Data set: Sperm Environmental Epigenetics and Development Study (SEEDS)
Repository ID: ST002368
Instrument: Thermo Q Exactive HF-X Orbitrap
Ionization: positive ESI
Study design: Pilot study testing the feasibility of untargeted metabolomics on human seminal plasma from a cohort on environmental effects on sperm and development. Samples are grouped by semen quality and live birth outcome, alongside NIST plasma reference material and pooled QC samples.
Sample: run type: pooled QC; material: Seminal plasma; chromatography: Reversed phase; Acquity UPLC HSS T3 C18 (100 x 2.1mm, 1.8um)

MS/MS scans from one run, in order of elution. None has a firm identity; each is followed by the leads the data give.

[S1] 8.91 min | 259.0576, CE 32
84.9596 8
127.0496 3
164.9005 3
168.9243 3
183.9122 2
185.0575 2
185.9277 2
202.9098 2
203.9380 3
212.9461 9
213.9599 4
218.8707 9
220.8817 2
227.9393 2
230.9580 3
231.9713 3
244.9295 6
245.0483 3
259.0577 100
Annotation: Reads as inorganic or metal-containing ion.

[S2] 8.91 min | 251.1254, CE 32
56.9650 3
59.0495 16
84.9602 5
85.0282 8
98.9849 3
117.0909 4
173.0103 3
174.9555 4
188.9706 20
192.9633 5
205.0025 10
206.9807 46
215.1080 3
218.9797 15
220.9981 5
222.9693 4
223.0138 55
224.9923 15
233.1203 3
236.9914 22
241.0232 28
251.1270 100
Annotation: Best ion formula, uncertain: C12H20NaO4+. This spectrum alone may not be enough to confirm it. Some main peaks are unassigned, so the spectrum may be mixed.

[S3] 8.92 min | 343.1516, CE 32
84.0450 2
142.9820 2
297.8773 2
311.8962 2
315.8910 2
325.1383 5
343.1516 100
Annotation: Best ion formula, uncertain: C18H24NaO5+. This scan alone may not settle the call.

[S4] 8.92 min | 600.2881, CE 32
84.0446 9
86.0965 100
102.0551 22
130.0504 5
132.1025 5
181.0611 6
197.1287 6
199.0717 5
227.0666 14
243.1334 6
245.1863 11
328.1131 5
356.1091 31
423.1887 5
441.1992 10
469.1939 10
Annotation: Likely formula C26H41N5O11 ([M+H]+, ion C26H42N5O11+).
Peak assignments: 469.1939 = C20H29N4O9+ | 441.1992 = C19H29N4O8+ | 423.1887 = C19H27N4O7+ | 356.1091 = C14H18N3O8+ | 245.1863 = C12H25N2O3+ | 243.1334 = C11H19N2O4+ | 227.0666 = C9H11N2O5+ | 199.0717 = C8H11N2O4+ | 197.1287 = C10H17N2O2+ | 181.0611 = C8H9N2O3+ | 132.1025 = C6H14NO2+ | 130.0504 = C5H8NO3+ | 102.0551 = C4H8NO2+ | 86.0965 = C5H12N+ | 84.0446 = C4H6NO+

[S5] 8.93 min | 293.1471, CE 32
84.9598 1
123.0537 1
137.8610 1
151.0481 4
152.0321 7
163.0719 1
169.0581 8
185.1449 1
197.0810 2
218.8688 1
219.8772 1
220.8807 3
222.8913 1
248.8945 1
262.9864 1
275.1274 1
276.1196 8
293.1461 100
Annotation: Tentatively the lipid FA 8:1 amide of glutamine (C13H22N2O4, [M+Na]+).
Peak assignments: 293.1461 = precursor | 197.0810 = C10H13O4+ | 169.0581 = C5H10N2NaO3+ | 163.0719 = C5H11N2O4+ | 152.0321 = C5H7NNaO3+ | 151.0481 = C5H8N2NaO2+ | 123.0537 = C4H8N2NaO+

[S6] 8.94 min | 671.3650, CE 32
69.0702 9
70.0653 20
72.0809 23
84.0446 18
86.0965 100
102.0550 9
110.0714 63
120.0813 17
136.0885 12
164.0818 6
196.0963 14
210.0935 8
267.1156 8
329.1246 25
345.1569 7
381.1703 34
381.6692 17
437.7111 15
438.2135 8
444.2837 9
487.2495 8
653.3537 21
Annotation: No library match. Formula: undetermined. Small ions: 120.0813 C8H10N+, 110.0714 C5H8N3+, 102.0550 C4H8NO2+, 86.0965 C5H12N+, 84.0446 C4H6NO+, 72.0809 C4H10N+, 70.0653 C4H8N+, 69.0702 C5H9+. Possible markers: 120.0813 (phenylalanine immonium), 110.0714 (histidine immonium), 86.0965 (leucine or isoleucine immonium). The spectrum may be mixed.

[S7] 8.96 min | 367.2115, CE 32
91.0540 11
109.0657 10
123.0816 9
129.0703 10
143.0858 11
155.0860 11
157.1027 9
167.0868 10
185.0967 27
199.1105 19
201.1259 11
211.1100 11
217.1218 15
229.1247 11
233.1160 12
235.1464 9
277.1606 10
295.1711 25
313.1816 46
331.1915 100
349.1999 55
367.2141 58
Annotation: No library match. Formula: undetermined. Mass differences fit 2 H2O to 331.1915. Small ions: 155.0860 C12H11+, 143.0858 C11H11+, 129.0703 C10H9+, 91.0540 C7H7+.

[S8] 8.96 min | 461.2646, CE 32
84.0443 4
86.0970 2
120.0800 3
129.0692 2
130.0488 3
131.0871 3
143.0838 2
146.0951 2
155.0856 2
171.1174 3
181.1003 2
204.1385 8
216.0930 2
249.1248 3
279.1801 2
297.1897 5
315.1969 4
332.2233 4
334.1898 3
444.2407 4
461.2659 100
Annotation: Likely formula C25H36N2O6 ([M+H]+, ion C25H37N2O6+).
Structure candidates for C25H36N2O6 [M+H]+, most likely first: Platencin A5, C=C1CC23C=CC(=O)C(C)(CCCC(C)C(=O)NC(CCC(N)=O)C(=O)O)C2CC1CC3O (19%) | NC(=O)CCC(NC(=O)CCCC=CCC1C=CC(=O)C1=CC=CCCCCCO)C(=O)O (in silico) (3%) | none of these (78%)
Peak assignments: 461.2659 = precursor | 334.1898 = C18H26N2O4+• | 332.2233 = C20H30NO3+ | 315.1969 = C20H27O3+ | 279.1801 = C13H27O6+ | 216.0930 = C17H12+• | 204.1385 = C13H18NO+ | 171.1174 = C13H15+ | 155.0856 = C12H11+ | 129.0692 = C10H9+ | 120.0800 = C8H10N+ | 86.0970 = C5H12N+ | 84.0443 = C4H6NO+
